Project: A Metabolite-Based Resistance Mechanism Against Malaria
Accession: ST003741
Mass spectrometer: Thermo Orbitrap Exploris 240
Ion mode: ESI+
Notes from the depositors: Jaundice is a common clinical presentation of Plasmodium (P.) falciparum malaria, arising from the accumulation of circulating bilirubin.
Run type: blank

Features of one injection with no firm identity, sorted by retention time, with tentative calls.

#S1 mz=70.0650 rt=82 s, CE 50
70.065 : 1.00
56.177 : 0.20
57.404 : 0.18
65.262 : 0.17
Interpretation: The ion is C4H8N+. Another ion of the same compound would help confirm this.

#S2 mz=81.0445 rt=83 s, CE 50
40.018 : 1.00 = C2H2N+ loss of C2H3N
54.034 : 0.93 = C3H4N+ loss of HCN
81.044 : 0.86 = precursor
64.535 : 0.14
Interpretation: The ion is C4H5N2+.

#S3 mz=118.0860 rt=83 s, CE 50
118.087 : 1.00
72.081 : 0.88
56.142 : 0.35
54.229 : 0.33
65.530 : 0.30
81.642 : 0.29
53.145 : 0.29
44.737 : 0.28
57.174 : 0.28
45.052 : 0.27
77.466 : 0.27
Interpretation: The ion is C5H12NO2+. This scan alone may not settle the call. Much of the strong signal is not assigned to this ion.

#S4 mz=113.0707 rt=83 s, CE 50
54.034 : 1.00 = C3H4N+ loss of C2H5NO
81.045 : 0.85 = C4H5N2+ loss of CH4O
96.081 : 0.35
113.071 : 0.30 = precursor
42.034 : 0.24 = C2H4N+ loss of C3H5NO
83.060 : 0.21 = C4H7N2+ loss of CH2O
70.065 : 0.20 = C4H8N+ loss of HNCO
50.919 : 0.13
92.107 : 0.12
72.044 : 0.11 = C3H6NO+ loss of C2H3N
57.000 : 0.11
Interpretation: C5H9N2O+; most likely C5H8N2O as [M+H]+. No structure assigned. The spectrum may be mixed.

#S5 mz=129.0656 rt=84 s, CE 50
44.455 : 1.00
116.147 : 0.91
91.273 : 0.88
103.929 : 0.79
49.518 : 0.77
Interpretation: The ion is C5H9N2O2+. This scan alone may not settle the call. Much of the strong signal is not assigned to this ion.

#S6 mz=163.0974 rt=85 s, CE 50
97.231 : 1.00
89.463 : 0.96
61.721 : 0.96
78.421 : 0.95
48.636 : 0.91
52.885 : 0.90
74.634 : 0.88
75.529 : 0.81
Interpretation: The ion is C8H11N4+. This scan alone may not settle the call. Much of the strong signal is not assigned to this ion.

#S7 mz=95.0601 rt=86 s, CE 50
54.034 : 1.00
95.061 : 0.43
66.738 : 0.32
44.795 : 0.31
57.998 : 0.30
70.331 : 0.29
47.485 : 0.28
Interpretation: Ion formula probably C5H7N2+. Another ion of the same compound would help confirm this. Much of the strong signal is not assigned to this ion.

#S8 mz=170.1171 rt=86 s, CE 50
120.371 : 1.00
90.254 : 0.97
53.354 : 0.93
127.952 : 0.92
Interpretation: Ion formula probably C9H16NO2+. Another ion of the same compound would help confirm this. Much of the strong signal is not assigned to this ion.

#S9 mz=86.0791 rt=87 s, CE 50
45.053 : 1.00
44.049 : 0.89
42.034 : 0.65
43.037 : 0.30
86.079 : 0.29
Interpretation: The ion is C4H9N2+. The selected precursor is its M+1 isotope peak. The spectrum may be mixed.

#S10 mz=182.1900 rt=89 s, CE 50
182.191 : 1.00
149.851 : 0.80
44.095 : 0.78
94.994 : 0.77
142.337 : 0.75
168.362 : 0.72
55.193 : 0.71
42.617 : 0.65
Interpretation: The ion is C12H24N+. This scan alone may not settle the call. Much of the strong signal is not assigned to this ion.

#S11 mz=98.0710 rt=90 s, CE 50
98.071 : 1.00 = precursor
81.045 : 0.22 = C4H5N2+ loss of NH3
57.044 : 0.19 = C2H5N2+ loss of C2H3N
Interpretation: The ion is C4H8N3+.

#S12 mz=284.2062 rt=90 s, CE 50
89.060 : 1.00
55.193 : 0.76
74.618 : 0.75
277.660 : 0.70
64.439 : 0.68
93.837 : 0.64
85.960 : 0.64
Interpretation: The ion is C12H30NO6+. This scan alone may not settle the call. Much of the strong signal is not assigned to this ion.

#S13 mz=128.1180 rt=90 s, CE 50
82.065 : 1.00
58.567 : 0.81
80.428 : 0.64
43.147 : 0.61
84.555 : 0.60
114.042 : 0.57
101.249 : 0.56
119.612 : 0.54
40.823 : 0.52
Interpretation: The ion is C6H14N3+. This scan alone may not settle the call. Much of the strong signal is not assigned to this ion.

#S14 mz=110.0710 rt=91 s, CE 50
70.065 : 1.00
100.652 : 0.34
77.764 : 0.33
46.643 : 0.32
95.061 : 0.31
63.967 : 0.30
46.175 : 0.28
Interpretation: The ion is C5H8N3+. This scan alone may not settle the call. Much of the strong signal is not assigned to this ion.

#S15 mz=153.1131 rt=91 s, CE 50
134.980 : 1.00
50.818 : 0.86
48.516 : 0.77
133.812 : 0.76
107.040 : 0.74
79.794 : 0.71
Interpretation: The ion is C7H13N4+. This scan alone may not settle the call. Much of the strong signal is not assigned to this ion. The spectrum may be mixed.

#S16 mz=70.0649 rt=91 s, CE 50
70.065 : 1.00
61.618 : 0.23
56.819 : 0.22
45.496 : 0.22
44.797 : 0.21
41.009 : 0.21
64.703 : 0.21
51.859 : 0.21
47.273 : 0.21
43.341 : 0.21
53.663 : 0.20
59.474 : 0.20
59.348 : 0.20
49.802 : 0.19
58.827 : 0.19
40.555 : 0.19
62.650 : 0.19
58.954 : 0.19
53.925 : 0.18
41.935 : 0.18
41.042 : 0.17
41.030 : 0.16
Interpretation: The ion is C4H8N+. Another ion of the same compound would help confirm this. Much of the strong signal is not assigned to this ion.

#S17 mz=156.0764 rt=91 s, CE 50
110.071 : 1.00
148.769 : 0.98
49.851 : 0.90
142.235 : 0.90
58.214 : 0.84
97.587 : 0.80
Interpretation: The ion is C6H10N3O2+. Another ion of the same compound would help confirm this. Much of the strong signal is not assigned to this ion.

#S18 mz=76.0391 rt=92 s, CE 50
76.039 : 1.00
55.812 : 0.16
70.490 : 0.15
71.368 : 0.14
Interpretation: Ion formula probably C2H6NO2+. This scan alone may not settle the call.

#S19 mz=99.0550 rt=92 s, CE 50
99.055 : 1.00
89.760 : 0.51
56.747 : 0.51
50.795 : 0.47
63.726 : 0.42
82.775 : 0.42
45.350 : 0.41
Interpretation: The ion is C4H7N2O+. Another ion of the same compound would help confirm this. Much of the strong signal is not assigned to this ion.

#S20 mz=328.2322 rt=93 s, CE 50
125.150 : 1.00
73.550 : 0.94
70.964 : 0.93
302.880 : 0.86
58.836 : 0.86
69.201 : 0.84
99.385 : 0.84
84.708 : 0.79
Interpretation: The ion is C14H34NO7+. This scan alone may not settle the call. Much of the strong signal is not assigned to this ion. The spectrum may be mixed.

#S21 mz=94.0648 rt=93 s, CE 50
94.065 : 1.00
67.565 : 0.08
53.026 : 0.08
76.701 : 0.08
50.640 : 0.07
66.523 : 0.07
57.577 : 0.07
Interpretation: Ion formula probably C6H8N+. Another ion of the same compound would help confirm this.

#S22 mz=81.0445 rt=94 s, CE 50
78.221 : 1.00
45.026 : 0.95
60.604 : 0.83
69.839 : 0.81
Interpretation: The ion is C4H5N2+. Another ion of the same compound would help confirm this. Much of the strong signal is not assigned to this ion.
